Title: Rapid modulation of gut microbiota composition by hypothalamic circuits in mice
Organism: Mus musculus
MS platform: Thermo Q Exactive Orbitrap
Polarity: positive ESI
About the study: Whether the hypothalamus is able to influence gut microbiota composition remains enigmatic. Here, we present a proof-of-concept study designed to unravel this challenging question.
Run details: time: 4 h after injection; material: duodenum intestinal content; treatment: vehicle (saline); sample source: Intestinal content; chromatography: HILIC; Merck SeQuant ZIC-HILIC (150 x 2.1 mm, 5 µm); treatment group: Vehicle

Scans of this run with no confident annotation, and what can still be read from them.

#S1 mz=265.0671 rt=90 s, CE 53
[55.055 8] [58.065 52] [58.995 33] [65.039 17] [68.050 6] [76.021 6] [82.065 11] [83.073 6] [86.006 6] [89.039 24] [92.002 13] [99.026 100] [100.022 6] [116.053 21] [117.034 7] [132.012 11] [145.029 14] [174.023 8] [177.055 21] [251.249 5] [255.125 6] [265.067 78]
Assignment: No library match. Formula candidates: C9H17N2O3S2+, score 0.27. Fragments with one fitting formula: 89.039 C7H5+, 65.039 C5H5+, 58.065 C3H8N+, 55.055 C4H7+.

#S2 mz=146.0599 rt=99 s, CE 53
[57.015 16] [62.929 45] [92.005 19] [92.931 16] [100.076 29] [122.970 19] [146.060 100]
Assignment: The ion is C9H8NO+. A better scan would help confirm this. Much of the strong signal is not assigned to this ion. The spectrum may be mixed.

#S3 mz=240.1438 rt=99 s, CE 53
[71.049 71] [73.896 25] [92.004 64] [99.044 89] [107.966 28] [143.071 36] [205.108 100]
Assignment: C9H22NO6+; most likely C9H18O6 as [M+NH4]+. No structure assigned.
Assigned peaks: m/z 71.049 C4H7O+; m/z 99.044 C5H7O2+; m/z 143.071 C7H11O3+; m/z 205.108 C9H17O5+

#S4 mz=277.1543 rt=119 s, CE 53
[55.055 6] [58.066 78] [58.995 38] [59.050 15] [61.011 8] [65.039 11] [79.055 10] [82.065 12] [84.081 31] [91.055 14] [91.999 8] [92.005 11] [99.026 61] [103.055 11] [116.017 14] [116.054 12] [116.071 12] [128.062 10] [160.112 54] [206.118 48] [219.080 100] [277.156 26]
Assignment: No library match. No confident formula. Fragments with one fitting formula: 160.112 C11H14N+, 116.071 C5H10NO2+, 103.055 C8H7+, 91.055 C7H7+, 84.081 C5H10N+, 82.065 C5H8N+, 79.055 C6H7+, 65.039 C5H5+, 59.050 C3H7O+, 58.066 C3H8N+, 55.055 C4H7+. Possible markers: 84.081 (lysine or pipecolate immonium). The spectrum may be mixed.

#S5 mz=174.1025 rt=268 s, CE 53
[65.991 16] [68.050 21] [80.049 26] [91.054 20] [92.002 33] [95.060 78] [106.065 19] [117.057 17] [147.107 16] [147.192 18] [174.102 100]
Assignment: Ion formula probably C10H12N3+.
Assigned peaks: m/z 68.050 C4H6N+; m/z 80.049 C5H6N+; m/z 91.054 C7H7+; m/z 95.060 C5H7N2+; m/z 106.065 C7H8N+; m/z 117.057 C8H7N+•; m/z 174.102 precursor

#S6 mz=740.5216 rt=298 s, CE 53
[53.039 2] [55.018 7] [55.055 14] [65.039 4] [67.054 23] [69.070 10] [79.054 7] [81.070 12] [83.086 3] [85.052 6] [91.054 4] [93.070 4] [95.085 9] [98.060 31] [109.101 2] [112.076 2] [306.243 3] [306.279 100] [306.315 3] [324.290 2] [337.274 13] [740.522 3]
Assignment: Tentatively LNAPE 18:2/N-18:2, CCCCCC=CCC=CCCCCCCCC(=O)NCCOP(=O)(O)OCC(O)COC(=O)CCCCCCCC=CCC=CCCCCC or a related isomer (C41H74NO8P, [M+H]+).
Structure candidates for C41H74NO8P [M+H]+, most likely first: LNAPE 18:2/N-18:2, CCCCCC=CCC=CCCCCCCCC(=O)NCCOP(=O)(O)OCC(O)COC(=O)CCCCCCCC=CCC=CCCCCC (58%); none of these (42%)
Assigned peaks: m/z 55.018 C3H3O+; m/z 55.055 C4H7+; m/z 67.054 C5H7+; m/z 69.070 C5H9+; m/z 79.054 C6H7+; m/z 81.070 C6H9+; m/z 91.054 C7H7+; m/z 95.085 C7H11+; m/z 98.060 C5H8NO+; m/z 306.279 C20H36NO+; m/z 337.274 C21H37O3+; m/z 740.522 precursor

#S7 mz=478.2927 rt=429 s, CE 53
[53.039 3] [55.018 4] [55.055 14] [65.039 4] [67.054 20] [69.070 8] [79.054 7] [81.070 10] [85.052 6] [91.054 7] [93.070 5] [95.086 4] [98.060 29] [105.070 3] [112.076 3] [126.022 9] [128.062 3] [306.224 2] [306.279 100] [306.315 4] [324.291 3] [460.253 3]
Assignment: Likely GP-NAE 18:2, CCCCCC=CCC=CCCCCCCCC(=O)NCCOP(=O)(O)OCC(O)CO or a close isomer (C23H44NO7P, [M+H]+).
Structure candidates for C23H44NO7P [M+H]+, most likely first: GP-NAE 18:2, CCCCCC=CCC=CCCCCCCCC(=O)NCCOP(=O)(O)OCC(O)CO (72%); none of these (28%)
Assigned peaks: m/z 55.055 C4H7+; m/z 67.054 C5H7+; m/z 69.070 C5H9+; m/z 79.054 C6H7+; m/z 81.070 C6H9+; m/z 91.054 C7H7+; m/z 93.070 C7H9+; m/z 95.086 C7H11+; m/z 98.060 C5H8NO+; m/z 306.279 C20H36NO+

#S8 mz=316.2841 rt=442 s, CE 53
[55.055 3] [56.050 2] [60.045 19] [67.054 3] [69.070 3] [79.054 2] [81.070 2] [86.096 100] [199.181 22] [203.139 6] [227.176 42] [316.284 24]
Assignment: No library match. No confident formula. Fragments with one fitting formula: 86.096 C5H12N+, 60.045 C2H6NO+. Possible markers: 86.096 (leucine or isoleucine immonium). The spectrum may be mixed.

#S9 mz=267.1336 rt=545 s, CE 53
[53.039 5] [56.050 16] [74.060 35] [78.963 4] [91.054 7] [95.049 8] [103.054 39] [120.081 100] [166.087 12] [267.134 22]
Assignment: Likely H-Thr-Phe-OH, CC(O)C(N)C(=O)NC(Cc1ccccc1)C(=O)O or a close isomer (C13H18N2O4, [M+H]+).
Structure candidates for C13H18N2O4 [M+H]+, most likely first: H-Thr-Phe-OH, CC(O)C(N)C(=O)NC(Cc1ccccc1)C(=O)O (88%); none of these (12%)
Assigned peaks: m/z 53.039 C4H5+; m/z 56.050 C3H6N+; m/z 74.060 C3H8NO+; m/z 91.054 C7H7+; m/z 95.049 C6H7O+; m/z 103.054 C8H7+; m/z 120.081 C8H10N+; m/z 166.087 C9H12NO2+; m/z 267.134 precursor

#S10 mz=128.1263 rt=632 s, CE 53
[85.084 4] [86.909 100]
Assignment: Ion formula probably C7H15N2+. The selected precursor is its M+1 isotope peak. The spectrum may be mixed.

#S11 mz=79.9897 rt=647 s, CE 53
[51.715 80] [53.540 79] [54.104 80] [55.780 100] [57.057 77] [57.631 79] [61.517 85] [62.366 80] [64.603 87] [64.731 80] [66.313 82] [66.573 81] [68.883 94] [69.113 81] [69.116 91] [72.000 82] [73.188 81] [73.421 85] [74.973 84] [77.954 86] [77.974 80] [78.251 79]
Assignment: Likely inorganic or metal-containing ion.

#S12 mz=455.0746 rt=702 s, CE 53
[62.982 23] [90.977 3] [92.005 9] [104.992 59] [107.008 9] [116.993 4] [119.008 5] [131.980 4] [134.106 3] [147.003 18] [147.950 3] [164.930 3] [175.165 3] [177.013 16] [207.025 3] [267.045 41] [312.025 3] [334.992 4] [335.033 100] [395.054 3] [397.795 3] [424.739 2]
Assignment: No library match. Formula candidates: C14H25NaO11PS+, score 0.23.

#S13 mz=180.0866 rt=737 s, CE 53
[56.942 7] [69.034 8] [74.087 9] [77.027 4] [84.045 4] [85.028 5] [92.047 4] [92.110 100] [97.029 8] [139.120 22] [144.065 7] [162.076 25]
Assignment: The ion is C6H14NO5+. Much of the strong signal is not assigned to this ion.

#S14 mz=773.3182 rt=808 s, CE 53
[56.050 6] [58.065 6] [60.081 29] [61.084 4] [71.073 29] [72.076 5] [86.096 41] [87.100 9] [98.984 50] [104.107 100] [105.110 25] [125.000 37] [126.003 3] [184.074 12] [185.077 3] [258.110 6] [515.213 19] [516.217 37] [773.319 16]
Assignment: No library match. No confident formula. Fragments with one fitting formula: 104.107 C5H14NO+, 86.096 C5H12N+, 60.081 C3H10N+, 58.065 C3H8N+, 56.050 C3H6N+. Possible markers: 104.107 (choline).

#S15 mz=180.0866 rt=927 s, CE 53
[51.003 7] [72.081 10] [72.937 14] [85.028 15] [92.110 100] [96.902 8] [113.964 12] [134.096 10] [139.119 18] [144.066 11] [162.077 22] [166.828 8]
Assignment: The ion is C6H14NO5+. Much of the strong signal is not assigned to this ion.
